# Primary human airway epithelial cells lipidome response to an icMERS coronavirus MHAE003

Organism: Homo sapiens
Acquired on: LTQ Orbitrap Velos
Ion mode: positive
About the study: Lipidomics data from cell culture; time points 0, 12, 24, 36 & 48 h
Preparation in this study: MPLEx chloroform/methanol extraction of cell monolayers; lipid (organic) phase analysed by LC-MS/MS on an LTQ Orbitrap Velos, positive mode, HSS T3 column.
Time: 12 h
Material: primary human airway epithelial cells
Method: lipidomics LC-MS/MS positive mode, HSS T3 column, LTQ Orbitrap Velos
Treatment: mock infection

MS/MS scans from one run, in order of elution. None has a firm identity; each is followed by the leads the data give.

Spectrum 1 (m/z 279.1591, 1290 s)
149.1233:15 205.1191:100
Tentative composition C16H23O4+. This scan alone may not settle the call. Some main peaks are unassigned, so the spectrum may be mixed.

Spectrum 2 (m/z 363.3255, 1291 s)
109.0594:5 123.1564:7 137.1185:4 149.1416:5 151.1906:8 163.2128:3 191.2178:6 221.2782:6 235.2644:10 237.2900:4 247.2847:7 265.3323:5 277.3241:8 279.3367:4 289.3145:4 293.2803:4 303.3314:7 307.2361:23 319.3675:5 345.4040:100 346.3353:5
Tentative composition C24H43O2+. This scan alone may not settle the call. Some main peaks are unassigned, so the spectrum may be mixed.

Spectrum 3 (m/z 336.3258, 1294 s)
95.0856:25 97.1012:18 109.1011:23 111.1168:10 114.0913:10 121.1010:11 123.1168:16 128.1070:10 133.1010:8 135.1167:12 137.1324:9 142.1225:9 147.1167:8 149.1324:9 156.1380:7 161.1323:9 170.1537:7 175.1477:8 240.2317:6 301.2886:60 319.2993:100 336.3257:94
Precursor loses NH3 to 319.2993, H2O + NH3 to 301.2886. Assigned ions: 319.2993 C22H39O+, 301.2886 C22H37+. Tentatively the lipid FA 22:2 amide (C22H41NO, [M+H]+).

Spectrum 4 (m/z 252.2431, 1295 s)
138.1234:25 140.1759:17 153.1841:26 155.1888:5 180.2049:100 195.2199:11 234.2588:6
Composition C15H30N3+; not identified further. This scan alone may not settle the call. Some main peaks are unassigned, so the spectrum may be mixed.

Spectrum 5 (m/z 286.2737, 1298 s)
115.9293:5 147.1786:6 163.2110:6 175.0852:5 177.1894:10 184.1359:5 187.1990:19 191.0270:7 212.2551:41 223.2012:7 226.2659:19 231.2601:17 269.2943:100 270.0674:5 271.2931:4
Composition C17H36NO2+; not identified further. Some main peaks are unassigned, so the spectrum may be mixed.

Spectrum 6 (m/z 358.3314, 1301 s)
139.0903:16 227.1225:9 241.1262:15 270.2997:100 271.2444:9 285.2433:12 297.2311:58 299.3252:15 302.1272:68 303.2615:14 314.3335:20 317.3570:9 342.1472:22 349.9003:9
Tentative composition C21H44NO3+. This scan alone may not settle the call. Some main peaks are unassigned, so the spectrum may be mixed.

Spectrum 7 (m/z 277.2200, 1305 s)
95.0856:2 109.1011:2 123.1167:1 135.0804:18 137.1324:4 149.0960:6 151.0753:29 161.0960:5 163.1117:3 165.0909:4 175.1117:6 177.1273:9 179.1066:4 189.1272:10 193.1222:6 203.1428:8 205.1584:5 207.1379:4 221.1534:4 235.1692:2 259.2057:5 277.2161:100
Unassigned.

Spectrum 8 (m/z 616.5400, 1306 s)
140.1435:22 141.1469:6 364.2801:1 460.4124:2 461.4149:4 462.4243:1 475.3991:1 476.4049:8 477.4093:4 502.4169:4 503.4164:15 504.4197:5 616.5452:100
Likely inorganic or metal-containing ion. This scan alone may not settle the call.
